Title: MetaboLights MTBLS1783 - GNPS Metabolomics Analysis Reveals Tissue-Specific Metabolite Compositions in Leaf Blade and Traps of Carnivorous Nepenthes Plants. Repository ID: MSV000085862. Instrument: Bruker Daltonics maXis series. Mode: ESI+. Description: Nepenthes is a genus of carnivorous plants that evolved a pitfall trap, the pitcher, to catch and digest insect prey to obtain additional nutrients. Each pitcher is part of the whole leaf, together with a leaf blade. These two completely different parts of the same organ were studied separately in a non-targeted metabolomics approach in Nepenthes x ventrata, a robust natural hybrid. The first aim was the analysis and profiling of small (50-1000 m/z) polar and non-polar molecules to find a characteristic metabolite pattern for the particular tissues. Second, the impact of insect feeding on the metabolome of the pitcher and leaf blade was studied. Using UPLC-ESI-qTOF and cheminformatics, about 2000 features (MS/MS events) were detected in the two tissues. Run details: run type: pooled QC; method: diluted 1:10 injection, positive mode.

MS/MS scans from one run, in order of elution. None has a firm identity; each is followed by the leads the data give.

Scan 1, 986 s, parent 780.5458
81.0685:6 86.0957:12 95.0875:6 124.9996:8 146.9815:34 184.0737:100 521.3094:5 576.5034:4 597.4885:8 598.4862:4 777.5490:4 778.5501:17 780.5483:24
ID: Likely the lipid PC 36:5 (C44H78NO8P, [M+H]+). Estimated probability 0.78.
Peak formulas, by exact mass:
  86.0957 C5H12N+
  124.9996 C2H6O4P+
  184.0737 C5H15NO4P+
  597.4885 C39H65O4+ loss of C5H14NO4P
  780.5483 precursor

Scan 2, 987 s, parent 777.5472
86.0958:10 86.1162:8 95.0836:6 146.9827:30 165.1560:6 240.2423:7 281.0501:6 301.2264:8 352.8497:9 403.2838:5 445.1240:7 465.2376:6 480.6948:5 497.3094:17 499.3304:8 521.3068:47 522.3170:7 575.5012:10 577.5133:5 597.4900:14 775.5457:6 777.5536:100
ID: By mass alone: 86.0958 C5H12N+.

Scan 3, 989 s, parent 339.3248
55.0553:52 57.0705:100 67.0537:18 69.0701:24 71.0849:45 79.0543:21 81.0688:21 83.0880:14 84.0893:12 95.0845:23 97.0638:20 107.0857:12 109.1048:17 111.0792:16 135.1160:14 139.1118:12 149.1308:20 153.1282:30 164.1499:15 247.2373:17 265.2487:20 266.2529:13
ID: The ion is C22H43O2+.

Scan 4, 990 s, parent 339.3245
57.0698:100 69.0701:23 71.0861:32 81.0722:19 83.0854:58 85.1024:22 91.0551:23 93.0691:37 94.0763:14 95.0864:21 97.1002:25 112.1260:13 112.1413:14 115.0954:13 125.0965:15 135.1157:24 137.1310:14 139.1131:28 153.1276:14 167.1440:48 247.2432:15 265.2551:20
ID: By mass alone: 153.1276 C10H17O+, 125.0965 C8H13O+, 83.0854 C6H11+, 71.0861 C5H11+, 69.0701 C5H9+, 57.0698 C4H9+.

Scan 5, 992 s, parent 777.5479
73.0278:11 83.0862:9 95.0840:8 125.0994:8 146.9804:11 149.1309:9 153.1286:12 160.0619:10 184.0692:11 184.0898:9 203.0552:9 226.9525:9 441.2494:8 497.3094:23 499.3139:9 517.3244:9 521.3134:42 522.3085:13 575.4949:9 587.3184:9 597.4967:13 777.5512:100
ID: By mass alone: 160.0619 C7H6N5+, 83.0862 C6H11+, 73.0278 C3H5O2+.

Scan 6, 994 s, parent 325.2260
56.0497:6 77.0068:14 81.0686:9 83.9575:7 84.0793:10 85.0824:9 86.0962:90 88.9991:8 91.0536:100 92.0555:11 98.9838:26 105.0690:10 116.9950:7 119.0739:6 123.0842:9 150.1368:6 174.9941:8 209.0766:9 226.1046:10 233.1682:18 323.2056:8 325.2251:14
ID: The ion is C21H29N2O+. This scan alone may not settle the call. Estimated probability 0.96.
Peak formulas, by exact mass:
  56.0497 C3H6N+
  86.0962 C5H12N+
  91.0536 C7H7+
  105.0690 C8H9+
  325.2251 precursor

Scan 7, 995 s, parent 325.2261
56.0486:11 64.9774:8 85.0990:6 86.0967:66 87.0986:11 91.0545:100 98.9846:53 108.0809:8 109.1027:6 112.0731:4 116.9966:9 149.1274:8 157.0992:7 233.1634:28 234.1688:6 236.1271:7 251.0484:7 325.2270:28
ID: The ion is C21H29N2O+. This scan alone may not settle the call. Estimated probability 0.96.
Peak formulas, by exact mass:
  56.0486 C3H6N+
  86.0967 C5H12N+
  91.0545 C7H7+
  108.0809 C7H10N+
  325.2270 precursor

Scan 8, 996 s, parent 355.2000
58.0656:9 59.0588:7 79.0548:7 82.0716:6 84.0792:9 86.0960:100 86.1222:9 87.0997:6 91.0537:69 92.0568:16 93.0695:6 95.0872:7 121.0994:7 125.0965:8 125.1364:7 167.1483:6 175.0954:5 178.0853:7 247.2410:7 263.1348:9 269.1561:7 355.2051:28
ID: Best ion formula, uncertain: C21H27N2O3+. This scan alone may not settle the call. Estimated probability 0.81.
Peak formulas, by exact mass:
  58.0656 C3H8N+
  79.0548 C6H7+
  86.0960 C5H12N+
  91.0537 C7H7+
  93.0695 C7H9+
  125.0965 C8H13O+
  355.2051 precursor

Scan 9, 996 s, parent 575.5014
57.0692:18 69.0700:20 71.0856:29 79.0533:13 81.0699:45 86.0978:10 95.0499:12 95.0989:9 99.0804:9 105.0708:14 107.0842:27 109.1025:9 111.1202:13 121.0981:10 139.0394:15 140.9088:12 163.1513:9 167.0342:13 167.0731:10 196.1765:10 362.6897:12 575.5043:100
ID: By mass alone: 139.0394 C7H7O3+, 99.0804 C6H11O+, 95.0499 C6H7O+, 81.0699 C6H9+, 71.0856 C5H11+, 69.0700 C5H9+, 57.0692 C4H9+.

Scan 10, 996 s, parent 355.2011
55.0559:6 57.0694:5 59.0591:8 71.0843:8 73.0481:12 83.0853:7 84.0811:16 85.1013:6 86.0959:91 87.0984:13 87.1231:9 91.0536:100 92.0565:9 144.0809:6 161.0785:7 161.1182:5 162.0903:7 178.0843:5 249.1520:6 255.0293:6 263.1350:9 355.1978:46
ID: Best ion formula, uncertain: C21H27N2O3+. This scan alone may not settle the call. Estimated probability 0.79.
Peak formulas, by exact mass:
  57.0694 C4H9+
  83.0853 C6H11+
  84.0811 C5H10N+
  85.1013 C6H13+
  86.0959 C5H12N+
  91.0536 C7H7+
  144.0809 C10H10N+
  161.1182 C8H17O3+ loss of C13H10N2
  355.1978 precursor

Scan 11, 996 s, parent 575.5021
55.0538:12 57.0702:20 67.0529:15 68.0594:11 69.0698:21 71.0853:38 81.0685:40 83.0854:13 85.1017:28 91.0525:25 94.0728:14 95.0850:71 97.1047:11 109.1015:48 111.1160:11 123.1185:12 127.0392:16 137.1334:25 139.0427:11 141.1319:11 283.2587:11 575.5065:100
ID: Best ion formula, uncertain: C37H67O4+. Estimated probability 0.80.
Peak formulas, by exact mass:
  55.0538 C4H7+
  57.0702 C4H9+
  69.0698 C5H9+
  71.0853 C5H11+
  83.0854 C6H11+
  85.1017 C6H13+
  95.0850 C7H11+
  109.1015 C8H13+
  111.1160 C8H15+
  127.0392 C6H7O3+
  137.1334 C10H17+
  575.5065 precursor

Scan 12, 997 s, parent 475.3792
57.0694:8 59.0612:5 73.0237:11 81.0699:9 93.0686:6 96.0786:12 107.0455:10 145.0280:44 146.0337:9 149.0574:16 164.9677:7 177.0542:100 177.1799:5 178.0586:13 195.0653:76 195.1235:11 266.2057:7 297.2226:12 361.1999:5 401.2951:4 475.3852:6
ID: By mass alone: 81.0699 C6H9+, 57.0694 C4H9+.

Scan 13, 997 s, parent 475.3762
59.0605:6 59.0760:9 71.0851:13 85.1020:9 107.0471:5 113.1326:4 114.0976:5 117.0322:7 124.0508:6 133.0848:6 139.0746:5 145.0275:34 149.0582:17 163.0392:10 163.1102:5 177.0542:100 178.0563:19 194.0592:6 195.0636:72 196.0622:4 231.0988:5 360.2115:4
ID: By mass alone: 71.0851 C5H11+, 59.0605 C2H7N2+.

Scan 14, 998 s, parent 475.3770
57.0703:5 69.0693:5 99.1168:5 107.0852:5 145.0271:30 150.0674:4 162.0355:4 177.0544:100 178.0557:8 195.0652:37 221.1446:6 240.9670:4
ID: [M+H]+ of C30H50O4; a weak lead is icosyl (E)-3-(4-hydroxy-3-methoxyphenyl)prop-2-enoate, CCCCCCCCCCCCCCCCCCCCOC(=O)C=Cc1ccc(O)c(OC)c1 or something close to it. Likely class: Cinnamic acids and derivatives. Estimated probability 0.64.
Peak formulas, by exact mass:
  57.0703 C4H9+
  69.0693 C5H9+
  99.1168 C7H15+
  107.0852 C8H11+
  177.0544 C10H9O3+
  195.0652 C10H11O4+
Structure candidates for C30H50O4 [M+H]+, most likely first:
  icosyl (E)-3-(4-hydroxy-3-methoxyphenyl)prop-2-enoate, CCCCCCCCCCCCCCCCCCCCOC(=O)C=Cc1ccc(O)c(OC)c1, p=0.64
  not listed, p=0.36

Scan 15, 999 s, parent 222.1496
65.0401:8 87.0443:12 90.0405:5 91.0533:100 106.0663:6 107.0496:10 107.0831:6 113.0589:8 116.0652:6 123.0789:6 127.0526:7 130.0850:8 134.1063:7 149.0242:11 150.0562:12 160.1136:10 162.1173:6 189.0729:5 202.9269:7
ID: By mass alone: 107.0496 C7H7O+, 87.0443 C4H7O2+.

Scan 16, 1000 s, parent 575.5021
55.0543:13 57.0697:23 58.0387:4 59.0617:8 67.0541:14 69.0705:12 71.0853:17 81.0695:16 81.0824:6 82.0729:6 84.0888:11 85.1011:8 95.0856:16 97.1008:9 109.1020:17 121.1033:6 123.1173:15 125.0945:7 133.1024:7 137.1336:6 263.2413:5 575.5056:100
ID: Ion C37H67O4+, likely [M+H-H2O]+ of C37H68O5; structure open. Likely class: Glycerolipids. Estimated probability 0.88.
Peak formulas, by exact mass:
  55.0543 C4H7+
  57.0697 C4H9+
  67.0541 C5H7+
  69.0705 C5H9+
  71.0853 C5H11+
  81.0695 C6H9+
  85.1011 C6H13+
  95.0856 C7H11+
  97.1008 C7H13+
  109.1020 C8H13+
  123.1173 C9H15+
  575.5056 precursor

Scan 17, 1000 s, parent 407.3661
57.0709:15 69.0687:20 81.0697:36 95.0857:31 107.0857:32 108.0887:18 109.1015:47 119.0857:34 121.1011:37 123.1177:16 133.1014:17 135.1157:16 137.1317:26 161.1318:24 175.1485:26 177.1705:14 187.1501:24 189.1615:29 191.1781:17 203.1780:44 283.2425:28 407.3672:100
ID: Best ion formula, uncertain: C30H47+.

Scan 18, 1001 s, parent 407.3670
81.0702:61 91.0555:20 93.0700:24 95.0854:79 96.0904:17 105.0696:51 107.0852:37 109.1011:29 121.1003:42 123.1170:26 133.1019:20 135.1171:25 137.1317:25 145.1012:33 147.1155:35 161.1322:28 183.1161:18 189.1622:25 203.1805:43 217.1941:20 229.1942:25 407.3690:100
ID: The ion is C30H47+. This scan alone may not settle the call. Estimated probability 0.93.
Peak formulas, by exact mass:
  81.0702 C6H9+
  93.0700 C7H9+
  95.0854 C7H11+
  105.0696 C8H9+
  107.0852 C8H11+
  109.1011 C8H13+
  121.1003 C9H13+
  123.1170 C9H15+
  133.1019 C10H13+
  135.1171 C10H15+
  137.1317 C10H17+
  145.1012 C11H13+
  161.1322 C12H17+
  183.1161 C14H15+
  203.1805 C15H23+
  229.1942 C17H25+ loss of C13H22
  407.3690 precursor

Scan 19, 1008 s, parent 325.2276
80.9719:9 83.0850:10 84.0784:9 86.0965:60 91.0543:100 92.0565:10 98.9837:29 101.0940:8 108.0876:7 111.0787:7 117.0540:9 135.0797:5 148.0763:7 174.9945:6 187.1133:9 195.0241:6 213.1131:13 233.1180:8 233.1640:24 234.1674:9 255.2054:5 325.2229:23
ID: Likely Denatonium, CC[N+](CC)(CC(=O)Nc1c(C)cccc1C)Cc1ccccc1 (C21H29N2O, [M]+). This scan alone may not settle the call. Estimated probability 0.77.
Peak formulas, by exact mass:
  83.0850 C6H11+
  86.0965 C5H12N+
  91.0543 C7H7+ benzyl/tropylium
  135.0797 C9H11O+ loss of C12H18N2
  148.0763 C9H10NO+ (*C(=O)Nc1c(C)cccc1C)
  233.1640 C14H21N2O+ loss of C7H8
Structure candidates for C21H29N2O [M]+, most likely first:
  Denatonium, CC[N+](CC)(CC(=O)Nc1c(C)cccc1C)Cc1ccccc1, p=0.77
  not listed, p=0.23

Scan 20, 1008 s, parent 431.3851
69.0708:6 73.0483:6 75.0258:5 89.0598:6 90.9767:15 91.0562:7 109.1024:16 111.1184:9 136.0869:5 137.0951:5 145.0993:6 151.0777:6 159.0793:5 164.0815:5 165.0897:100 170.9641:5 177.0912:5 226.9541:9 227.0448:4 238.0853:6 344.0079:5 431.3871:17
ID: The ion is C29H51O2+. This scan alone may not settle the call.

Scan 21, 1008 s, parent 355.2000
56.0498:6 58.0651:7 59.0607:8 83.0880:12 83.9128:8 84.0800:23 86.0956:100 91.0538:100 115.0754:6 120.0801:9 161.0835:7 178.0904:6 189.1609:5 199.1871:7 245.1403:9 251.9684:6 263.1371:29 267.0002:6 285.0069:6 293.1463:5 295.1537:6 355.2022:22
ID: By mass alone: 120.0801 C8H10N+, 115.0754 C6H11O2+, 91.0538 C7H7+, 59.0607 C2H7N2+, 58.0651 C3H8N+, 56.0498 C3H6N+.

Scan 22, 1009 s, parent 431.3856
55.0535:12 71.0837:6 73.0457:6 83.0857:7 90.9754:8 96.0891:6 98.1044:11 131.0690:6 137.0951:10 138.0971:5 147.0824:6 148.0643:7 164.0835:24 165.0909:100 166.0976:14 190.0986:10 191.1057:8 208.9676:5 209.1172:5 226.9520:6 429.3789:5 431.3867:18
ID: Best ion formula, uncertain: C29H51O2+. Estimated probability 0.79.
Peak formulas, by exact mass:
  55.0535 C4H7+
  83.0857 C6H11+
  164.0835 C10H12O2+•
  165.0909 C10H13O2+
  191.1057 C12H15O2+
  431.3867 precursor
